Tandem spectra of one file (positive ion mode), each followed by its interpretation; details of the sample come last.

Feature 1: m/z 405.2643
281.190 100
197.133 90 C15H17+
253.195 90 C19H25+
313.216 68 C21H29O2+ (loss of C3H8O3)
171.117 57 C13H15+
143.086 52 C11H11+
225.128 51
109.101 50 C8H13+
211.148 47 C16H19+
183.117 46 C14H15+
157.101 46 C12H13+
171.081 45 C12H11O+
169.101 42 C13H13+
85.065 40 C5H9O+
155.086 40 C12H11+
145.101 39
105.070 34 C8H9+
119.086 33 C9H11+
ID: Composition C24H37O5+; not identified further. (p = 0.99). tR 637 s.

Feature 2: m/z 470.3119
297.185 100
329.211 33
279.174 31
269.190 31
251.180 27 C19H23+
253.159 26 C18H21O+
109.101 24 C8H13+
195.117 23 C15H15+
157.101 21 C12H13+
197.133 19 C15H17+
183.117 19 C14H15+
171.117 17 C13H15+
83.049 16 C5H7O+
311.200 16
145.101 15
159.117 15 C12H15+
241.123 15 C16H17O2+
169.101 15 C13H13+
ID: Tentative composition C25H44NO7+. (p = 0.56). tR 623 s.

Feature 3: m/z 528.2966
185.096 100 C13H13O+
202.108 96 C9H16NO4+
436.249 89 C27H34NO4+ (loss of C3H8O3)
99.081 34 C6H11O+
267.175 34 C19H23O+
528.294 33 C30H42NO7+ precursor
109.101 32 C8H13+
183.117 30 C14H15+
239.180 30 C18H23+
251.180 29 C19H23+
157.102 27 C12H13+
195.117 26 C15H15+
83.049 25 C5H7O+
249.164 23 C19H21+
277.159 22 C20H21O+
111.044 22 C6H7O2+
197.133 20 C15H17+
376.228 19 C25H30NO2+
ID: Tentative composition C30H42NO7+. (p = 0.84). tR 636 s.

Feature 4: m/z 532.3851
89.060 100
133.086 80
277.216 52 C18H29O2+
408.254 52
121.065 48 C8H9O+
515.359 41 C28H51O8+ (loss of NH3)
403.233 41 C20H35O8+
165.091 37 C10H13O2+
233.190 33 C16H25O+
109.101 30 C8H13+
163.112 24 C11H15O+
145.102 24
472.225 23
195.138 23 C12H19O2+
115.076 23 C6H11O2+
139.076 22 C8H11O2+
177.113 22
147.081 21 C10H11O+
ID: Tentatively CC(C)(C)CC(C)(C)c1ccc(OCCOCCOCCOCCOCCOCCOCCO)cc1 (C28H50O8, [M+NH4]+). (p = 0.64). tR 624 s.
Possible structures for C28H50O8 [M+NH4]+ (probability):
CC(C)(C)CC(C)(C)c1ccc(OCCOCCOCCOCCOCCOCCOCCO)cc1 (64%)
CCCCCCCCc1ccc(OCCOCCOCCOCCOCCOCCOCCO)cc1 (6%)
CCCCCC(C)(C)c1ccc(OCCOCCOCCOCCOCCOCCOCCO)cc1 (3%)
none of these (27%)

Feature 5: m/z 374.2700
226.145 100
86.097 47 C5H12N+
270.162 46 C18H22O2+•
109.101 46 C8H13+
145.101 45
105.070 40 C8H9+
81.070 40 C6H9+
183.117 40 C14H15+
88.022 39
95.086 38 C7H11+
107.086 36 C8H11+
119.086 34 C9H11+
282.194 33
159.117 32 C12H15+
93.070 31 C7H9+
147.117 25 C11H15+
126.091 25 C7H12NO+
131.086 25
ID: Ion C23H36NO3+, likely [M+H]+ of C23H35NO3; structure open. (p = 0.81). tR 631 s.

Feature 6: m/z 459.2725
459.271 100 C25H40NaO6+ precursor
399.251 11 C23H36NaO4+ (loss of C2H4O2)
316.184 8
109.101 8 C8H13+
89.060 7
121.065 7 C8H9O+
441.287 6
81.070 5 C6H9+
133.086 5
115.076 5 C6H11O2+
315.180 5 C16H27O6+
145.101 4
165.092 4 C10H13O2+
93.070 4 C7H9+
95.086 4 C7H11+
403.204 4
427.269 4
121.101 4 C9H13+
ID: Tentative composition C25H40NaO6+. A better scan would help confirm this. (p = 0.80). tR 638 s.

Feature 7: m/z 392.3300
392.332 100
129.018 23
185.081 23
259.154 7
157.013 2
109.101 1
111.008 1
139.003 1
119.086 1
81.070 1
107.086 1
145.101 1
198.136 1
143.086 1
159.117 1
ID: Fragments with one fitting formula: 157.013 C6H5O5+, 129.018 C5H5O4+, 109.101 C8H13+. No formula scored well. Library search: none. tR 632 s.

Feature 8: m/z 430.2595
109.101 100 C8H13+
398.271 99
412.285 96
112.076 87 C6H10NO+
380.260 56
253.195 50 C19H25+
100.076 46 C5H10NO+
370.236 46
145.101 44
81.070 41 C6H9+
115.076 40 C6H11O2+
202.123 40 C13H16NO+
95.086 39 C7H11+
352.265 37 C24H34NO+ (loss of CH2O4)
197.133 34 C15H17+
133.101 34 C10H13+
188.107 33 C12H14NO+
84.081 33 C5H10N+
ID: Tentative composition C25H36NO5+. This ion alone may not settle the call. (p = 0.57). tR 631 s.

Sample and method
Source given for the study: environmental samples
MS platform: Q Exactive
Sample: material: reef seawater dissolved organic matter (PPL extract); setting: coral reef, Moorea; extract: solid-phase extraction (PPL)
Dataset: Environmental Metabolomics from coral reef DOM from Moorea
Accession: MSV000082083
